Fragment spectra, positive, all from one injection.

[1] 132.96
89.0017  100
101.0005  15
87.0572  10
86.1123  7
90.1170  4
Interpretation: Likely inorganic or metal-containing ion. A better scan would help confirm this. Confidence 0.78. Eluted at 8.3 min.

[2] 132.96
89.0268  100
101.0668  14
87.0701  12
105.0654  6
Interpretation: Likely inorganic or metal-containing ion. A better scan would help confirm this. Confidence 0.78. Eluted at 8.3 min.

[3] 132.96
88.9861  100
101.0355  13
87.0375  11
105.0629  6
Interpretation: Likely inorganic or metal-containing ion. A better scan would help confirm this. Confidence 0.78. Eluted at 8.3 min.

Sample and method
MS platform: LTQ Orbitrap Velos (Thermo Scientific)
Sample metadata: run type: pooled QC
Project: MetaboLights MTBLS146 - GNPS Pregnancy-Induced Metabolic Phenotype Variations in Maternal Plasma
